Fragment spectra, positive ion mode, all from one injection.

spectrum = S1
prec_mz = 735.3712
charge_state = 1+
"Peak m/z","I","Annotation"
"153.102","70","C8H13N2O+"
"181.097","1000","C9H13N2O2+"
"201.123","115","C9H17N2O3+"
"252.135","56","C12H18N3O3+"
"268.131","66",""
"303.326","66",""
"381.214","179","C18H29N4O5+"
"450.234","88","C21H32N5O6+"
"466.236","139",""
END
Ion C38H51N6O9+, likely [M+H]+ of C38H50N6O9; structure open. Class: Peptidomimetics. Observed at 556 s.

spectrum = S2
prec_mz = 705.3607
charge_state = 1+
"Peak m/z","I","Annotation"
"114.055","210","C5H8NO2+"
"121.065","83","C8H9O+"
"183.113","236","C9H15N2O2+"
"252.134","296","C12H18N3O3+"
"268.133","96","C17H18NO2+"
"369.213","664","C17H29N4O5+"
"420.224","452","C20H30N5O5+"
"438.234","1000","C20H32N5O6+"
"519.260","121","C29H35N4O5+ (loss of C8H14N2O3)"
"705.360","110","precursor"
END
Likely Antibiotic A-54556B, CC=CC=CC=CC(=O)NC(Cc1ccccc1)C(=O)NC1COC(=O)C2CCCN2C(=O)C(C)NC(=O)C(C)N(C)C(=O)C2CCCN2C1=O or a close isomer (C37H48N6O8, [M+H]+). Class: Peptidomimetics. Observed at 558 s.
Candidates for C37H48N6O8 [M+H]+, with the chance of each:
  72% Antibiotic A-54556B, CC=CC=CC=CC(=O)NC(Cc1ccccc1)C(=O)NC1COC(=O)C2CCCN2C(=O)C(C)NC(=O)C(C)N(C)C(=O)C2CCCN2C1=O
  28% something else

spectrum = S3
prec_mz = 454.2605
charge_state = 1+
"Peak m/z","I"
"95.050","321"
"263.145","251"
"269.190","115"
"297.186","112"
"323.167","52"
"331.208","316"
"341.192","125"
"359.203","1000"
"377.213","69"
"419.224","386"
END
Precursor loses H2O + NH3 to 419.224. Small ions: 95.050 C6H7O+. Observed at 558 s.

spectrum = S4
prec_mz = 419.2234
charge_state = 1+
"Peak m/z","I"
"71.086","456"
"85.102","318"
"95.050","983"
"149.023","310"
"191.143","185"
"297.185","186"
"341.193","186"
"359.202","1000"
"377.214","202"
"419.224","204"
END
Precursor loses C2H2O to 377.214, C2H4O2 to 359.202. Small ions: 149.023 C8H5O3+, 95.050 C6H7O+, 85.102 C6H13+. Possible markers: 149.023 (phthalate). Observed at 558 s.

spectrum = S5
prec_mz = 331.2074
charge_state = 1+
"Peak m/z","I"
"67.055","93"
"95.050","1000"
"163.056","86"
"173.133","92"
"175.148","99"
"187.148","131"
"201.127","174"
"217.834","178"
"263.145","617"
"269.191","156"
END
Precursor loses C5H8 to 263.145. Small ions: 173.133 C13H17+, 95.050 C6H7O+. Observed at 559 s.

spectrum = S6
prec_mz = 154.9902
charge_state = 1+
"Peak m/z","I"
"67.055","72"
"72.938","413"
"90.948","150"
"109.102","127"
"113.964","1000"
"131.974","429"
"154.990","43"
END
Likely inorganic or metal-containing ion. Observed at 560 s.

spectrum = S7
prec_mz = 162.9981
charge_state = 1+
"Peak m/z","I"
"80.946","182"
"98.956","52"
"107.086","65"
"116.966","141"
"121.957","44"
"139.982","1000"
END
Likely inorganic or metal-containing ion. Observed at 560 s.

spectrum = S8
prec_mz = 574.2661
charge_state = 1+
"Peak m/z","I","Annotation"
"70.066","70","C4H8N+"
"211.144","173","C11H19N2O2+"
"249.066","1000","C15H9N2O2+"
"266.092","468","C15H12N3O2+"
"291.170","84","C16H23N2O3+"
"309.180","80",""
"336.134","97","C19H18N3O3+"
"346.118","626","C20H16N3O3+"
END
Ion formula probably C31H36N5O6+. Observed at 564 s.

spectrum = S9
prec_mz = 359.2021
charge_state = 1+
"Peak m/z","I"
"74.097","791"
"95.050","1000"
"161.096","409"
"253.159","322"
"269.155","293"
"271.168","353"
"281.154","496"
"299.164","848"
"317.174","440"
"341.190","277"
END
Small ions: 74.097 C4H12N+. Observed at 565 s.

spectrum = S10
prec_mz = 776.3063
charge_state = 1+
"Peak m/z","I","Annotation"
"105.034","1000","C7H5O+"
"122.060","815","C7H8NO+"
"159.080","292","C11H11O+"
"240.102","693","C15H14NO2+"
"263.142","424","C19H19O+"
"281.153","253","C19H21O2+"
"286.107","710","C16H16NO4+"
"291.138","439","C20H19O2+"
"309.148","670","C20H21O3+"
"327.159","322","C20H23O4+"
END
Ion formula probably C45H46NO11+. Observed at 566 s.
Candidates, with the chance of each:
  14% CC(=O)OC1C2=C(C)C(OC(=O)C(O)C(NC(=O)c3ccccc3)c3ccccc3)CC(O)(C(OC(=O)c3ccccc3)c3ccccc3C1OC(C)=O)C2(C)C as [M+H]+
  7% C=C1C2=CC(=O)C3(C)C(O)CC4OCC4(OC(C)=O)C3C(OC(=O)c3ccccc3)C(O)(CC1OC(=O)C(O)C(NC(=O)c1ccccc1)c1ccccc1)C2(C)C as [M+H-H2O]+
  79% something else

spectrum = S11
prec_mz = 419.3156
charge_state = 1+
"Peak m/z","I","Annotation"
"57.071","289","C4H9+"
"71.086","1000","C5H11+"
"74.097","78",""
"85.102","619","C6H13+"
"95.050","328","C6H7O+"
"127.148","124","C9H19+"
"149.023","604","C8H5O3+"
"167.034","84","C8H7O4+"
"359.203","205",""
"377.216","79",""
END
Tentatively Diisononyl phthalate, CC(C)CCCCCCOC(=O)c1ccccc1C(=O)OCCCCCCC(C)C or a related isomer (C26H42O4, [M+H]+). Observed at 568 s.
Candidates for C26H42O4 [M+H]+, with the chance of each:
  58% Diisononyl phthalate, CC(C)CCCCCCOC(=O)c1ccccc1C(=O)OCCCCCCC(C)C
  4% Bis(3,5,5-trimethylhexyl) phthalate, CC(CCOC(=O)c1ccccc1C(=O)OCCC(C)CC(C)(C)C)CC(C)(C)C
  38% something else

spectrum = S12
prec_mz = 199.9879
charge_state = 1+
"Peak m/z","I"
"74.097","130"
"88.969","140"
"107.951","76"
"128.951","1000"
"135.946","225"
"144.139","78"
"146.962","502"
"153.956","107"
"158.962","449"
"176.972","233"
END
Likely inorganic or metal-containing ion. Observed at 570 s.

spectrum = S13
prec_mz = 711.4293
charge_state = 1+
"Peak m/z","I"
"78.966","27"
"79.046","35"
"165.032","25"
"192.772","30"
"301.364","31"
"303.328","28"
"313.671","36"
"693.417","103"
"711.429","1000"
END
Ion formula C36H64NaO12+; adduct and structure open. This scan alone may not settle the call. Observed at 571 s.

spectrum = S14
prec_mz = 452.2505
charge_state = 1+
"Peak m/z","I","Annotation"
"74.097","111","C4H12N+"
"84.081","94","C5H10N+"
"234.124","88","C12H16N3O2+"
"252.134","1000","C12H18N3O3+"
"270.144","150",""
"280.130","244","C13H18N3O4+ (loss of C8H16N2O2)"
"351.166","112","C16H23N4O5+ (loss of C5H11NO)"
"367.195","152",""
"434.240","859","C21H32N5O5+ (loss of H2O)"
"452.251","569","precursor"
END
Ion formula probably C21H34N5O6+. Observed at 572 s.

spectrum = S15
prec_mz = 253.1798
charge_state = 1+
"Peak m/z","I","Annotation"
"57.071","63","C4H9+ (loss of C11H16O3)"
"66.995","48",""
"83.086","54","C6H11+ (loss of C9H14O3)"
"90.977","70",""
"141.055","92","C7H9O3+ (loss of C8H16)"
"184.889","406",""
"197.117","1000","C11H17O3+ (loss of C4H8)"
"218.777","180",""
"235.206","76",""
"253.181","101","precursor"
END
Ion formula probably C15H25O3+. Observed at 572 s.

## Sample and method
Instrument: Q Exactive HF
Preparation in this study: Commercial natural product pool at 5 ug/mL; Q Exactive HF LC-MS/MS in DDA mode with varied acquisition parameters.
Run details: material: commercial natural products pool; method: DDA, NCE 20; dose: 5 ug/mL
Title: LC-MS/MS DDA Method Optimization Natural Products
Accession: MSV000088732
